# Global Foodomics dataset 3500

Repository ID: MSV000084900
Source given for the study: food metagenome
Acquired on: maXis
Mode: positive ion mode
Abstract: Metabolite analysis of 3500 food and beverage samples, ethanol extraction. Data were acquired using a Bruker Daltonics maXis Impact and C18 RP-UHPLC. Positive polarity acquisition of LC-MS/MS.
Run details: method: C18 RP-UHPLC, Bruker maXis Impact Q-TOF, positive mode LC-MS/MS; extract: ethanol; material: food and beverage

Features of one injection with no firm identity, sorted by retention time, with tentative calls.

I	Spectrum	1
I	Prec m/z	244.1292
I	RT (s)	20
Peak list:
70.0672 : 1.00
127.0875 : 0.94 "C6H11N2O+"
187.1079 : 0.90 "C8H15N2O3+ loss of C2H3NO"
112.0498 : 0.31 "C4H6N3O+"
116.0713 : 0.26 "C5H10NO2+"
155.0790 : 0.26
173.0914 : 0.24 "C7H13N2O3+ loss of C3H5NO"
84.0446 : 0.17 "C4H6NO+"
130.0496 : 0.17 "C5H8NO3+"
118.0861 : 0.15 "C5H12NO2+"
72.0815 : 0.14 "C4H10N+"
147.0771 : 0.11 "C5H11N2O3+ loss of C5H7NO"
154.0767 : 0.11
84.0808 : 0.09 "C5H10N+"
123.0907 : 0.09
128.0898 : 0.09
151.0485 : 0.07
155.0479 : 0.07
$$$$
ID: Ion C10H18N3O4+, likely [M+H]+ of C10H17N3O4; structure open.

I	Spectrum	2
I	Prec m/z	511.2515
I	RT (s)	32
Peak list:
155.0815 : 1.00 "C7H11N2O2+"
127.0867 : 0.95 "C6H11N2O+"
187.1068 : 0.55
357.1780 : 0.42 "C15H25N4O6+"
511.2534 : 0.39 "C22H35N6O8+ precursor"
454.2300 : 0.31 "C20H32N5O7+ loss of C2H3NO"
325.1505 : 0.22 "C14H21N4O5+"
268.1302 : 0.19 "C12H18N3O4+"
244.1337 : 0.18 "C15H18NO2+"
267.1336 : 0.13 "C13H19N2O4+"
250.1183 : 0.12 "C12H16N3O3+"
171.0770 : 0.10 "C7H11N2O3+"
128.0869 : 0.10
217.1184 : 0.10 "C9H17N2O4+"
228.0991 : 0.10 "C9H14N3O4+"
166.0919 : 0.09
455.2339 : 0.09
197.1055 : 0.08
$$$$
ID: Tentatively CC(NC(=O)C1CCCN1C(=O)CNC(=O)C1CC(O)CN1C(=O)C1CCCN1C(=O)CN)C(=O)O or a related isomer (C22H34N6O8, [M+H]+). Likely class: Polypeptides.
Candidates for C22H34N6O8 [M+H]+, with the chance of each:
CC(NC(=O)C1CCCN1C(=O)CNC(=O)C1CC(O)CN1C(=O)C1CCCN1C(=O)CN)C(=O)O (0.60)
something else (0.40)

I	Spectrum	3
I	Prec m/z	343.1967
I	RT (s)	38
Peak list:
187.1075 : 1.00 "C8H15N2O3+"
127.0865 : 0.54 "C6H11N2O+"
155.0822 : 0.45 "C7H11N2O2+"
244.1293 : 0.29 "C10H18N3O4+ loss of C5H9NO"
70.0669 : 0.17
188.1099 : 0.10
86.0984 : 0.09
197.1035 : 0.07 "C8H13N4O2+"
72.0826 : 0.07
173.0922 : 0.06 "C7H13N2O3+"
189.0848 : 0.06
227.1022 : 0.06 "C10H15N2O4+"
116.0705 : 0.05 "C5H10NO2+"
230.1125 : 0.04 "C9H16N3O4+"
245.1337 : 0.04
185.1644 : 0.04 "C10H21N2O+"
128.0902 : 0.04
110.0703 : 0.03
$$$$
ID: Ion C15H27N4O5+, likely [M+H]+ of C15H26N4O5; structure open. Likely class: Polypeptides. This scan alone may not settle the call.
Candidates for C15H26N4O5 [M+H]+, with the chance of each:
CC(NC(=O)C1CCCN1C(=O)CNC(=O)C(N)C(C)C)C(=O)O (in silico) (0.20)
something else (0.80)

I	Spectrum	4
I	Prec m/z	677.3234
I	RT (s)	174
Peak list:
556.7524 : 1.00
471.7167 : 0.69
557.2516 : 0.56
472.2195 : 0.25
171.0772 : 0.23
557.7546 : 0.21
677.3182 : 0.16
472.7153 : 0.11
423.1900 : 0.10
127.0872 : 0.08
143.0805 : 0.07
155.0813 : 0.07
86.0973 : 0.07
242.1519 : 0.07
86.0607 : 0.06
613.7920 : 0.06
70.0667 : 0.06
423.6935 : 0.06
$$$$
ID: Ion formula probably C30H45N8O10+. This scan alone may not settle the call. Much of the strong signal is not assigned to this ion.

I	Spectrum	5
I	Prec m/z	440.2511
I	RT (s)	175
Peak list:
155.0820 : 1.00 "C7H11N2O2+"
127.0869 : 0.76 "C6H11N2O+"
173.0928 : 0.27 "C7H13N2O3+"
116.0688 : 0.15
183.1503 : 0.14 "C10H19N2O+"
325.1905 : 0.12
268.1647 : 0.12 "C13H22N3O3+"
250.1550 : 0.12 "C13H20N3O2+"
70.0673 : 0.10
240.1677 : 0.08 "C7H22N5O4+"
156.0865 : 0.06
440.2531 : 0.06 "C20H34N5O6+ precursor"
212.1051 : 0.06
297.1933 : 0.05 "C14H25N4O3+"
383.2292 : 0.05 "C18H31N4O5+ loss of C2H3NO"
86.0982 : 0.04
241.1706 : 0.04 "C16H21N2+"
128.0918 : 0.03
$$$$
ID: Tentatively CC(C)CC(NC(=O)C1CCCN1C(=O)CN)C(=O)NCC(=O)N1CCCC1C(=O)O or a related isomer (C20H33N5O6, [M+H]+). Likely class: Polypeptides.
Candidates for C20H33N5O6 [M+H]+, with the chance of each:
CC(C)CC(NC(=O)C1CCCN1C(=O)CN)C(=O)NCC(=O)N1CCCC1C(=O)O (0.55)
CCC(C)C(NC(=O)C1CCCN1C(=O)CN)C(=O)NCC(=O)N1CCCC1C(=O)O (0.14)
something else (0.31)

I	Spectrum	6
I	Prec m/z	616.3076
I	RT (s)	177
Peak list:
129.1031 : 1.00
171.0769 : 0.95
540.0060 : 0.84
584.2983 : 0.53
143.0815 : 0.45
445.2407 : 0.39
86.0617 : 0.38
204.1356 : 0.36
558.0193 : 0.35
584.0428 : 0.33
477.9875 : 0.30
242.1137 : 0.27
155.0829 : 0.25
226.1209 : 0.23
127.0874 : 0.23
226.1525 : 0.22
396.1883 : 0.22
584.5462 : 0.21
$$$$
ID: Low-mass fragments fit 143.0815 C6H11N2O2+, 129.1031 C6H13N2O+, 127.0874 C6H11N2O+.

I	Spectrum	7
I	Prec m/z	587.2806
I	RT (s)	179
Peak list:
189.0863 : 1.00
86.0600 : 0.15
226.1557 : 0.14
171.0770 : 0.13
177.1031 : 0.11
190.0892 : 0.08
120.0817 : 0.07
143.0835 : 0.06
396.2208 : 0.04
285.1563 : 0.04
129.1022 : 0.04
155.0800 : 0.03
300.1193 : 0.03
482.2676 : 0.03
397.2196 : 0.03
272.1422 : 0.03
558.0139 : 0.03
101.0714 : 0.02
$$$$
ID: Low-mass fragments fit 120.0817 C8H10N+, 86.0600 C4H8NO+.

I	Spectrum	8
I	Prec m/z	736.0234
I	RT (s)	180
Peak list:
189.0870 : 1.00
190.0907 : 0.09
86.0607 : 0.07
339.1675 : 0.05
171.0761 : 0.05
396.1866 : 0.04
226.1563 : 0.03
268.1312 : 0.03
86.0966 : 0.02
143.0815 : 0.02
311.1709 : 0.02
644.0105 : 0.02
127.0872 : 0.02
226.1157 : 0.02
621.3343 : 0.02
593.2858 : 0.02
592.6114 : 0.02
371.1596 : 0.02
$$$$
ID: Low-mass fragments fit 171.0761 C7H11N2O3+, 86.0607 C4H8NO+.

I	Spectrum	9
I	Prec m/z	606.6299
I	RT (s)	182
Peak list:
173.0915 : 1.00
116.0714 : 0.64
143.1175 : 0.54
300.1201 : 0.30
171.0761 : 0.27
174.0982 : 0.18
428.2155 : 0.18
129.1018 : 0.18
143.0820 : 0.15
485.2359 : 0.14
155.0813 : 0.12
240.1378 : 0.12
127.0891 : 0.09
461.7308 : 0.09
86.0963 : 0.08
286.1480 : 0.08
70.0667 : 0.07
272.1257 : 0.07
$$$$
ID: Low-mass fragments fit 171.0761 C7H11N2O3+, 116.0714 C5H10NO2+, 86.0963 C5H12N+.

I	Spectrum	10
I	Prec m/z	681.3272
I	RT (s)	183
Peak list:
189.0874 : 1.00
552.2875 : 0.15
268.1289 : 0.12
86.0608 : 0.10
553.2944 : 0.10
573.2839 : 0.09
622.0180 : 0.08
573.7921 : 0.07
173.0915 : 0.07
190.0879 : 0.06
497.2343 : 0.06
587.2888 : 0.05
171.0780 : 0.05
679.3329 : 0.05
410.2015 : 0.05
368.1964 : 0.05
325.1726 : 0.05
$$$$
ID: Mass differences fit C5H7NO3 to 552.2875. Low-mass fragments fit 86.0608 C4H8NO+.

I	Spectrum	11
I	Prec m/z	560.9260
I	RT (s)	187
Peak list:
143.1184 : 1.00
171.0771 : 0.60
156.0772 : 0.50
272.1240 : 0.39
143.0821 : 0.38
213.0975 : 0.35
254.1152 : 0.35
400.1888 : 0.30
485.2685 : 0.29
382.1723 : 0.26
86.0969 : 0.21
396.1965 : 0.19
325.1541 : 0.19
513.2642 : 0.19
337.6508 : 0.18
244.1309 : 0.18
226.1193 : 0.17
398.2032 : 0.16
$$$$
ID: Low-mass fragments fit 143.1184 C7H15N2O+, 86.0969 C5H12N+.

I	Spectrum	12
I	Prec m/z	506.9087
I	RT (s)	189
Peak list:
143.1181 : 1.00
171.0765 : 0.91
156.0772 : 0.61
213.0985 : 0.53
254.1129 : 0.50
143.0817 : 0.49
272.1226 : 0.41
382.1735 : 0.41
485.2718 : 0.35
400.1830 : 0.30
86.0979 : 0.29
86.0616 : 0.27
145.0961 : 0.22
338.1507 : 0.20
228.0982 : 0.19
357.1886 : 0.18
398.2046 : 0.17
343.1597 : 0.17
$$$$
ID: Low-mass fragments fit 171.0765 C7H11N2O3+, 143.0817 C6H11N2O2+.

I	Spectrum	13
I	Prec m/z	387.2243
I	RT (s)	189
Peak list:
217.1185 : 1.00 "C9H17N2O4+"
86.0611 : 0.41 "C4H8NO+"
143.1185 : 0.25 "C7H15N2O+"
218.1217 : 0.11
86.0974 : 0.10 "C5H12N+"
215.1386 : 0.09 "C10H19N2O3+"
143.0796 : 0.04
158.0803 : 0.04
175.1023 : 0.03
127.0859 : 0.03
155.0827 : 0.03
70.0669 : 0.03
87.0641 : 0.03
171.1130 : 0.03
269.1278 : 0.02
272.1539 : 0.02
$$$$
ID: Ion formula probably C17H31N4O6+.

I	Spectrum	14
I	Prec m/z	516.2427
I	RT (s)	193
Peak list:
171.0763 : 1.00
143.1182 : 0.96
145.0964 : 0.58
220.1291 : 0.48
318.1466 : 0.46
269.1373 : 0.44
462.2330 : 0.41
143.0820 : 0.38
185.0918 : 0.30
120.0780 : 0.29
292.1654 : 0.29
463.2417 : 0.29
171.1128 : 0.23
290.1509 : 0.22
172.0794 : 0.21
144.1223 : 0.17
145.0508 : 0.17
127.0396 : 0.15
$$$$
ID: Ion formula probably C24H38NO11+. This scan alone may not settle the call. Much of the strong signal is not assigned to this ion.

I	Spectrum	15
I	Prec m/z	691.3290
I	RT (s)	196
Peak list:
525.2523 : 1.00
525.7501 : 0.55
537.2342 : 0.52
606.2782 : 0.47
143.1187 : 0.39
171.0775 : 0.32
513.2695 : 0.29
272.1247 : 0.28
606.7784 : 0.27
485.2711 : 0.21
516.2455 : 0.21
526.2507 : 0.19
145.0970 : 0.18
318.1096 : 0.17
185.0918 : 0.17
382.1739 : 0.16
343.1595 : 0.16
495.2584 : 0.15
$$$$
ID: Low-mass fragments fit 145.0970 C6H13N2O2+, 143.1187 C7H15N2O+.

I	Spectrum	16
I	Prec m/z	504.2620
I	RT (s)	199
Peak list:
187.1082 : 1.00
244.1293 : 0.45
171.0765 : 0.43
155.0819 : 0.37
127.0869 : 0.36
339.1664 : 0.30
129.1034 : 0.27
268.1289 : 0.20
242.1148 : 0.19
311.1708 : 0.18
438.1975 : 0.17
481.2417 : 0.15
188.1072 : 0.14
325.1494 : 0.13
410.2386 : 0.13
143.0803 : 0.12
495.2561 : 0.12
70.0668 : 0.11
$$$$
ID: Low-mass fragments fit 171.0765 C7H11N2O3+, 129.1034 C6H13N2O+.

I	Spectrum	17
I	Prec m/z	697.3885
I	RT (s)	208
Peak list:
286.1410 : 1.00
697.3879 : 0.41 "C31H53N8O10+ precursor"
155.0803 : 0.35 "C5H9N5O+•"
189.0874 : 0.26
343.1615 : 0.20
127.0873 : 0.15 "C6H11N2O+"
287.1446 : 0.14
226.1184 : 0.12 "C10H16N3O3+"
70.0668 : 0.09
695.3606 : 0.09
610.3052 : 0.08
368.2265 : 0.08
414.1971 : 0.07
284.1992 : 0.07
638.8206 : 0.06
171.1109 : 0.06
497.7585 : 0.06
86.0981 : 0.05
$$$$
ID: Ion formula probably C31H53N8O10+.

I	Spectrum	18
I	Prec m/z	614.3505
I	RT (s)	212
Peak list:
189.0870 : 1.00 "C7H13N2O4+"
313.1870 : 0.61
398.2769 : 0.51
327.2018 : 0.44
426.2709 : 0.34
157.0969 : 0.31 "C7H13N2O2+"
225.1596 : 0.31 "C12H21N2O2+"
299.2083 : 0.26 "C14H27N4O3+"
129.1025 : 0.25 "C6H13N2O+"
256.1660 : 0.21 "C12H22N3O3+"
197.1642 : 0.16
324.2281 : 0.14 "C17H30N3O3+"
314.1900 : 0.13
214.1196 : 0.13 "C9H16N3O3+"
285.1935 : 0.11 "C13H25N4O3+"
228.1338 : 0.10 "C10H18N3O3+"
399.2808 : 0.10
190.0887 : 0.09
$$$$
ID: Ion C27H48N7O9+, likely [M+H]+ of C27H47N7O9; structure open.

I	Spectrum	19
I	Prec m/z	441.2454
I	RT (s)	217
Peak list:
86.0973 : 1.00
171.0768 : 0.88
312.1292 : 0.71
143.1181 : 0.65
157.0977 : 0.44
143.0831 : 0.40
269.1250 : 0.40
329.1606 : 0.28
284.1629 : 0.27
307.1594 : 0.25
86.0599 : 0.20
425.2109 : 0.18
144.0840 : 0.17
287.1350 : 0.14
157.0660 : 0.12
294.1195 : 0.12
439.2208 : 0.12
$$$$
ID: Low-mass fragments fit 86.0973 C5H12N+, 86.0599 C4H8NO+.

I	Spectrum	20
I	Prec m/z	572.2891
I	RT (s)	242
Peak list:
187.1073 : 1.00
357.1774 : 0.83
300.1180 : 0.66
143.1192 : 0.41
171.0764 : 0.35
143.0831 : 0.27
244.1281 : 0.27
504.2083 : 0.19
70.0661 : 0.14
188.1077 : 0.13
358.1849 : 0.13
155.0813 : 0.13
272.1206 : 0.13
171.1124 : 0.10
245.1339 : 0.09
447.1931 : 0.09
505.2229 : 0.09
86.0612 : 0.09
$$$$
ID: Low-mass fragments fit 171.0764 C7H11N2O3+, 143.1192 C7H15N2O+, 86.0612 C4H8NO+, 70.0661 C4H8N+.
